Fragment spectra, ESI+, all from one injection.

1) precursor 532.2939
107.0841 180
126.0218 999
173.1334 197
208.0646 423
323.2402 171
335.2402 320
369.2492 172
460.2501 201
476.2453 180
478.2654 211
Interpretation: Tentative composition C26H46NO8S+. Class: Steroids and steroid derivatives. (p = 0.86). Observed at 4.0 min.
Peak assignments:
460.2501 = C26H38NO4S+ (H8O4 lost)
126.0218 = C2H8NO3S+
107.0841 = C8H11+
Candidates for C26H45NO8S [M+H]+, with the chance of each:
CCC12CCC(O)CC1C(O)C(O)C1C3CCC(C(C)CCC(=O)NCCS(=O)(=O)O)C3C(O)CC12: 0.17
CC(CCC(=O)NCCS(=O)(=O)O)C1CCC2C3C(O)CC4C(O)C(O)CCC4(C)C3CC(O)C12C: 0.10
CC(CCC(=O)NCCS(=O)(=O)O)C1CCC2C3C(O)C(O)C4CC(O)CCC4(C)C3CC(O)C12C (in silico): 0.06
CC(CC(O)C(=O)NCCS(=O)(=O)O)C1CC(O)C2C3C(O)CC4CC(O)CCC4(C)C3CCC12C: 0.04
none of these: 0.63

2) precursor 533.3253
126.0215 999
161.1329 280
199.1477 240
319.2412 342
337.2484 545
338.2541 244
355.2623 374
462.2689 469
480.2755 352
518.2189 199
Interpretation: C26H49N2O7S+; most likely C26H45NO7S as [M+NH4]+. No structure assigned. Class: Steroids and steroid derivatives. (p = 0.96). Observed at 4.1 min.
Peak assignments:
480.2755 = C26H42NO5S+ (2 H2O + NH3 lost)
462.2689 = C26H40NO4S+ (H9NO3 lost)
355.2623 = C24H35O2+
337.2484 = C19H33N2O3+
199.1477 = C15H19+
161.1329 = C12H17+
126.0215 = C2H8NO3S+
Candidates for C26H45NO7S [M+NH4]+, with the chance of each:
taurohyocholic acid, CC(CCC(=O)NCCS(=O)(=O)O)C1CCC2C3C(O)C(O)C4CC(O)CCC4(C)C3CCC12C: 0.27
CC(CCC(=O)NCCS(=O)(=O)O)C1CCC2C3(O)CCC4CC(O)CCC4(C)C3CC(O)C12C: 0.05
CC(CCC(=O)NCCS(=O)(=O)O)C1CCC2(O)C3C(O)CC4CC(O)CCC4(C)C3CCC12C: 0.04
none of these: 0.64

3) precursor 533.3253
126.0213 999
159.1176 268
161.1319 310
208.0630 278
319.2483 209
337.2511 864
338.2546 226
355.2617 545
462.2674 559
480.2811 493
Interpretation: C26H49N2O7S+; most likely C26H45NO7S as [M+NH4]+. No structure assigned. Class: Steroids and steroid derivatives. (p = 0.94). Observed at 4.2 min.
Peak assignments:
462.2674 = C26H40NO4S+ (H9NO3 lost)
355.2617 = C24H35O2+
319.2483 = C17H35O5+
208.0630 = C7H14NO4S+
161.1319 = C12H17+
126.0213 = C2H8NO3S+
Candidates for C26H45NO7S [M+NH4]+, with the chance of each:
taurohyocholic acid, CC(CCC(=O)NCCS(=O)(=O)O)C1CCC2C3C(O)C(O)C4CC(O)CCC4(C)C3CCC12C: 0.27
CC(CCC(=O)NCCS(=O)(=O)O)C1CCC2C3(O)CCC4CC(O)CCC4(C)C3CC(O)C12C: 0.05
CC(CCC(=O)NCCS(=O)(=O)O)C1CCC2(O)C3C(O)CC4CC(O)CCC4(C)C3CCC12C: 0.04
none of these: 0.64

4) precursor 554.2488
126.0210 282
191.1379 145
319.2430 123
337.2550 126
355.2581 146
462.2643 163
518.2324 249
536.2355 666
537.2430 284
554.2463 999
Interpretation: Tentative composition C29H36N3O8+. (p = 0.67). Observed at 4.3 min.
Peak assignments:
554.2463 = C29H36N3O8+ precursor
537.2430 = C29H35N3O7+•
536.2355 = C29H34N3O7+ (H2O lost)
319.2430 = C24H31+
191.1379 = C8H19N2O3+

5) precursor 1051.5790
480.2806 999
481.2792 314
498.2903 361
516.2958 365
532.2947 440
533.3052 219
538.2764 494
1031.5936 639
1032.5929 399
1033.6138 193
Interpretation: Tentative composition C54H89N2O14P2+. The call may need more than this one scan. Some main peaks are unassigned, so the spectrum may be mixed. Observed at 4.3 min.

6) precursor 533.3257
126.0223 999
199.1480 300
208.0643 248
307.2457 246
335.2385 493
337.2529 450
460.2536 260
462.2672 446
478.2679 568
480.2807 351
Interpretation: Tentative composition C26H49N2O7S+. (p = 0.62). Observed at 4.3 min.
Peak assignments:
462.2672 = C26H40NO4S+ (H9NO3 lost)
335.2385 = C21H35OS+
208.0643 = C7H14NO4S+
199.1480 = C15H19+
126.0223 = C2H8NO3S+
Candidates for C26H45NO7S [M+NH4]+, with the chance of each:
taurohyocholic acid, CC(CCC(=O)NCCS(=O)(=O)O)C1CCC2C3C(O)C(O)C4CC(O)CCC4(C)C3CCC12C: 0.11
CC(CCC(=O)NCCS(=O)(=O)O)C1CCC2C3(O)CCC4CC(O)CCC4(C)C3CC(O)C12C: 0.03
none of these: 0.86

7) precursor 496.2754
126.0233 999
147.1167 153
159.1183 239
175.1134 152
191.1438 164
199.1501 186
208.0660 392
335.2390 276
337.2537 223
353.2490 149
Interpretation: The ion is C26H42NO6S+. Observed at 4.4 min.

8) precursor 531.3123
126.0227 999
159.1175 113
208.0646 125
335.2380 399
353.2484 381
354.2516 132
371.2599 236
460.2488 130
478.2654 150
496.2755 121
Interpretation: Tentative composition C26H47N2O7S+. Class: Steroids and steroid derivatives. (p = 0.67). Observed at 4.4 min.
Peak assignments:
460.2488 = C26H38NO4S+ (H9NO3 lost)
371.2599 = C21H39O3S+
208.0646 = C10H12N2OS+•
Candidates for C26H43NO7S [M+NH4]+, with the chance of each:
CC(CCC(=O)NCCS(=O)(=O)O)C1CCC2C3C(=O)C(O)C4CC(O)CCC4(C)C3CCC12C (in silico): 0.14
none of these: 0.86

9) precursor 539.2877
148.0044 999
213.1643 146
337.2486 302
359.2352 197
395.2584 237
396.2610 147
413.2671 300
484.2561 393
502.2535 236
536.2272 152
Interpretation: Unknown. Observed at 4.6 min.

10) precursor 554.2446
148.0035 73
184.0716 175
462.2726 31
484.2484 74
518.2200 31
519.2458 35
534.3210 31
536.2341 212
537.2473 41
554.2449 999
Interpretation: Neutral losses: H2O to 536.2341, 2 H2O to 518.2200. Observed at 4.7 min.

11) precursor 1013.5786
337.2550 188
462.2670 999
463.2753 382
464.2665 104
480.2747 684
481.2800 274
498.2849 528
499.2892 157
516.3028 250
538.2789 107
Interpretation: Tentative composition C52H89N2O13S2+. Another ion of the same compound would help confirm this. (p = 0.80). Observed at 4.7 min.

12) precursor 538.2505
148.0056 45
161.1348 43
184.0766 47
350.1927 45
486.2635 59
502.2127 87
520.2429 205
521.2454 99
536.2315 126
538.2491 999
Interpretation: Ranked ion formulas (unconfirmed): C27H35F3N3O5+ 0.11. Observed at 5.1 min.

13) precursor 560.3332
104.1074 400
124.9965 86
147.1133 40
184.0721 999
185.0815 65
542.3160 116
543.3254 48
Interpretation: C28H51NO8P+; most likely C28H50NO8P as [M+H]+. No structure assigned. Class: Glycerophospholipids. (p = 0.96). Observed at 5.6 min.
Peak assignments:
185.0815 = C9H13O4+
104.1074 = C5H14NO+

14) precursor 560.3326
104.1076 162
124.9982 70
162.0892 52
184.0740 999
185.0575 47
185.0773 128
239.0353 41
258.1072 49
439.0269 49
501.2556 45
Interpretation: Likely the lipid PC 20:3 (C28H50NO8P, [M+H]+). (p = 0.77). Observed at 5.7 min.
Peak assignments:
185.0575 = C5H14O5P+
104.1076 = C5H14NO+

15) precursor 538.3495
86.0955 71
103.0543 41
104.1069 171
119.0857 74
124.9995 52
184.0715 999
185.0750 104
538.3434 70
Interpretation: Likely the lipid LPC 18:1;O (C26H52NO8P, [M+H]+). (p = 0.87). Observed at 6.0 min.
Peak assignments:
538.3434 = C26H53NO8P+ precursor
124.9995 = C2H6O4P+
119.0857 = C9H11+
104.1069 = C5H14NO+
103.0543 = C8H7+
86.0955 = C5H12N+

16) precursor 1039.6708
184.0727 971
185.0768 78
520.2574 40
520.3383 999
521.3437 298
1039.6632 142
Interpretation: Tentative composition C52H101N2O14P2+. Some main peaks are unassigned, so the spectrum may be mixed. Observed at 6.4 min.

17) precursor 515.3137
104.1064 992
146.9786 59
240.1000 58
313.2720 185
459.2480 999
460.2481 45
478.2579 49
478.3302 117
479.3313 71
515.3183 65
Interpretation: Ranked ion formulas (unconfirmed): C26H47N2O6S+ 0.12. Neutral losses: C4H8 to 459.2480. By mass alone: 104.1064 C5H14NO+. Observed at 6.7 min.

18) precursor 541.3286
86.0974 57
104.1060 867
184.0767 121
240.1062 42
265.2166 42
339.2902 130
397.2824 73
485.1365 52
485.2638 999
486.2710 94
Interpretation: Neutral losses: C4H8 to 485.2638. By mass alone: 104.1060 C5H14NO+. Observed at 6.9 min.

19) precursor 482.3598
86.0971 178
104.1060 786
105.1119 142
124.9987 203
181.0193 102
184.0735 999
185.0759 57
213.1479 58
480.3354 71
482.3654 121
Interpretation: Likely the lipid LPC O-16:0 (C24H52NO6P, [M+H]+). (p = 0.73). Observed at 6.9 min.
Peak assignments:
213.1479 = C12H21O3+
124.9987 = C2H6O4P+
104.1060 = C5H14NO+
86.0971 = C5H12N+

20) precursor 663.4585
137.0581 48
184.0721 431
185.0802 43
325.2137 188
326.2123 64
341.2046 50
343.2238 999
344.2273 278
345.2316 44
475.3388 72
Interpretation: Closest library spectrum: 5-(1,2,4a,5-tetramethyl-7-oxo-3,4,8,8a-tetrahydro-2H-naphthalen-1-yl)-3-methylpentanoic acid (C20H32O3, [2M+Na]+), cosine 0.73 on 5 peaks; too weak to name it. Observed at 7.0 min.

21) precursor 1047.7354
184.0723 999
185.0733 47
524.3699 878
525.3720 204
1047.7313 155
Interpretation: Tentative composition C52H109N2O14P2+. Observed at 7.3 min.

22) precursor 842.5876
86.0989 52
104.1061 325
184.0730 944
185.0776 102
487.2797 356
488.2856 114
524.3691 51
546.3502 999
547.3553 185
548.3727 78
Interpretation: C46H85NO10P+; most likely C46H84NO10P as [M+H]+. No structure assigned. A better scan would help confirm this. (p = 0.74). Observed at 7.4 min.
Peak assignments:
548.3727 = C28H55NO7P+
524.3691 = C26H55NO7P+
487.2797 = C25H44O7P+
104.1061 = C5H14NO+

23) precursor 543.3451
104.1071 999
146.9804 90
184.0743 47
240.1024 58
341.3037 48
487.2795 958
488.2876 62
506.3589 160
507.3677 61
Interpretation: Neutral losses: C4H8 to 487.2795. By mass alone: 104.1071 C5H14NO+. Observed at 7.4 min.

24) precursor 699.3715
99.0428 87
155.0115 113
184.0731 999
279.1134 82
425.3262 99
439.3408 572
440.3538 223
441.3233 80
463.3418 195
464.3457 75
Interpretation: Ranked ion formulas (unconfirmed): C38H50F3N4O5+ 0.40. Observed at 7.5 min.

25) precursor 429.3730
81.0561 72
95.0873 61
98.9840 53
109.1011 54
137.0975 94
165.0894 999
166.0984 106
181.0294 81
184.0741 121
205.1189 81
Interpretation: Tentative composition C29H49O2+. A better scan would help confirm this. (p = 0.88). Observed at 7.5 min.
Peak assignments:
166.0984 = C10H14O2+•
165.0894 = C10H13O2+
109.1011 = C8H13+

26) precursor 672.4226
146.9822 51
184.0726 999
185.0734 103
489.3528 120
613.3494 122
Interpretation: Tentative composition C33H64NNaO9P+. (p = 0.63). Observed at 7.8 min.
Peak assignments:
613.3494 = C30H55NaO9P+ (C3H9N lost)
146.9822 = C2H5NaO4P+

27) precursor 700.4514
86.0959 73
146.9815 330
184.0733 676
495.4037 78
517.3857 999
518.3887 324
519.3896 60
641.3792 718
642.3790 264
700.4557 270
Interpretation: C35H68NNaO9P+; most likely C35H68NO9P as [M+Na]+. No structure assigned. Class: Glycerophospholipids. (p = 0.98). Observed at 8.7 min.
Peak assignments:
700.4557 = C35H68NNaO9P+ precursor
641.3792 = C32H59NaO9P+ (C3H9N lost)
146.9815 = C2H5NaO4P+
86.0959 = C5H12N+

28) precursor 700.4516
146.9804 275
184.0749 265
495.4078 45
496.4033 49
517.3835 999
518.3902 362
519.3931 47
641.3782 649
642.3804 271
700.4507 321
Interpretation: C35H68NNaO9P+; most likely C35H68NO9P as [M+Na]+. No structure assigned. Class: Glycerophospholipids. (p = 0.97). Observed at 8.7 min.
Peak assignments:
700.4507 = C35H68NNaO9P+ precursor
641.3782 = C32H59NaO9P+ (C3H9N lost)
146.9804 = C2H5NaO4P+

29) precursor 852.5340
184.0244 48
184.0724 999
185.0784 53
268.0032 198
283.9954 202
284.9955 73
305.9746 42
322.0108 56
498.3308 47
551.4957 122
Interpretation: A weak lead: PC 38:7;O3, C46H78NO11P, [M+H]+. A better scan would help confirm this. (p = 0.54). Observed at 9.2 min.
Peak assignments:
498.3308 = C27H49NO5P+
283.9954 = C10H7NO7P+
184.0244 = C7H6NO5+

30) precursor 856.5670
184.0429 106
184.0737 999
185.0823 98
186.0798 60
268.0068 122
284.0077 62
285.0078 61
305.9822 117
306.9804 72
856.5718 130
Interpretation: C46H83NO11P+; most likely C46H82NO11P as [M+H]+. No structure assigned. (p = 0.73). Observed at 9.5 min.

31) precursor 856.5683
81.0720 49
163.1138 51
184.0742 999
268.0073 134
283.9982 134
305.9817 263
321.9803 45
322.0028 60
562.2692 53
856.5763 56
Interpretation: Tentative composition C46H83NO11P+. A better scan would help confirm this. (p = 0.74). Observed at 9.5 min.

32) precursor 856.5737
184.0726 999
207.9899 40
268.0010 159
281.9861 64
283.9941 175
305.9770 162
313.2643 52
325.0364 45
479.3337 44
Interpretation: Tentative composition C46H83NO11P+. A better scan would help confirm this. (p = 0.73). Observed at 9.5 min.
Peak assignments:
479.3337 = C28H47O6+
283.9941 = C10H7NO7P+
268.0010 = C10H7NO6P+

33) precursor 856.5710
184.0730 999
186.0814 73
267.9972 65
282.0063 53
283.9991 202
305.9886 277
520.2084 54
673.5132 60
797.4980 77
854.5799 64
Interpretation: C46H83NO11P+; most likely C46H82NO11P as [M+H]+. No structure assigned. (p = 0.73). Observed at 9.6 min.
Peak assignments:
797.4980 = C43H74O11P+ (C3H9N lost)

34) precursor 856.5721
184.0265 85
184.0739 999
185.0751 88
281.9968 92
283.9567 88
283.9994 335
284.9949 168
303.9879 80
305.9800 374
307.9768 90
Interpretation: Tentative composition C46H83NO11P+. A better scan would help confirm this. (p = 0.70). Observed at 9.6 min.

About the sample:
Organism: Mus musculus
MS platform: maXis
Study design: Blood samples from antibiotic-treated mice were profiled by mass spectrometry.
Run details: method: maXis qTOF; material: blood
Study: Antibiotic Mice blood 2.11.19
Tags: antibiotics
MassIVE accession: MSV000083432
